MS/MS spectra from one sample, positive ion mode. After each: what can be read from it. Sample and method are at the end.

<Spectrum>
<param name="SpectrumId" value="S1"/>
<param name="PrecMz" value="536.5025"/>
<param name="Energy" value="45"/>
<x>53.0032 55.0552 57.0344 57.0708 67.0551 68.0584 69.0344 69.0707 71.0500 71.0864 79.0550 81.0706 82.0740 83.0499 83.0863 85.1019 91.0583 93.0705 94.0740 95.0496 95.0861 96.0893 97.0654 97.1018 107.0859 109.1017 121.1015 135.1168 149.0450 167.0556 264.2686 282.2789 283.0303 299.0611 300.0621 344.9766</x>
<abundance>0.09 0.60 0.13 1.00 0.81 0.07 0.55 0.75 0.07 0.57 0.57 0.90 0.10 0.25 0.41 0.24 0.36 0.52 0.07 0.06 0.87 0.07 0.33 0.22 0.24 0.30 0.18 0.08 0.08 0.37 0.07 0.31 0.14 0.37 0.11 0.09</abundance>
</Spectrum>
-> Small ions: 135.1168 C10H15+, 121.1015 C9H13+, 109.1017 C8H13+, 107.0859 C8H11+, 97.0654 C6H9O+, 95.0861 C7H11+, 95.0496 C6H7O+, 93.0705 C7H9+. No formula scored well. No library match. RT 9.2 min.

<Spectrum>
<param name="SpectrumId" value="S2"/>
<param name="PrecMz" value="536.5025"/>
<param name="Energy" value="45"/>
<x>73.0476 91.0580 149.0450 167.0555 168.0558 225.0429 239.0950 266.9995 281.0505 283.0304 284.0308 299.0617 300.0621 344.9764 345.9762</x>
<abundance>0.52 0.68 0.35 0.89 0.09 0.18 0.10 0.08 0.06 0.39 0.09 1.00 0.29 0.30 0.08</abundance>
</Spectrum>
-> Reads as siloxane background ion. The spectrum may be mixed. RT 5.2 min.

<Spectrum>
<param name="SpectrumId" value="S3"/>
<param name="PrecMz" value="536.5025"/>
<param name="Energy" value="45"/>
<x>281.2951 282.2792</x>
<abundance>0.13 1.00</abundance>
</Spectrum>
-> Ion C34H66NO3+, likely [M+H]+ of C34H65NO3; structure open. This scan alone may not settle the call. RT 7.9 min.
Peak assignments: 282.2792 C18H36NO+

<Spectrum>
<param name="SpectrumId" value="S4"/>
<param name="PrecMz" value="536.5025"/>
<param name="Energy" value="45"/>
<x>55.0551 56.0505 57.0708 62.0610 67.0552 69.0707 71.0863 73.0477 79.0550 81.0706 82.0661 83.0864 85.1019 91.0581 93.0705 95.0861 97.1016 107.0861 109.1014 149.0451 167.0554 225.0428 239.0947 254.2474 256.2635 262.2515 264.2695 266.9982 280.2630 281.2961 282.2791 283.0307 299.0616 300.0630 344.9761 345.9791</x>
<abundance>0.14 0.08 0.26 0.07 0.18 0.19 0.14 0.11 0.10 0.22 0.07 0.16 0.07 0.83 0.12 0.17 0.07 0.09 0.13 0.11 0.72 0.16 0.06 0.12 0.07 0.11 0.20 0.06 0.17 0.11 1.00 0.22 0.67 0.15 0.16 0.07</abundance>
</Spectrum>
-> Small ions: 109.1014 C8H13+, 107.0861 C8H11+, 97.1016 C7H13+, 95.0861 C7H11+, 93.0705 C7H9+. No formula scored well. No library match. RT 7.3 min.

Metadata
Sample origin: Homo sapiens
MS platform: Thermo LTQ XL
Preparation in this study: Tissue homogenized in 80% methanol, then dichloromethane/methanol (3:1) for lipids; dried extract. UPLC on C18 (50 x 2.1 mm, 1.7 um) with HRMS on Thermo LTQ XL, positive and negative modes.
Material: lung tissue
Sample metadata: chromatography: Reversed phase; ACQUITY UPLC BEH C18 (50 x 2.1mm,1.7um)
Study: Tissue Lipidomic Profiling for Detection of Non-Small Cell Lung Cancer
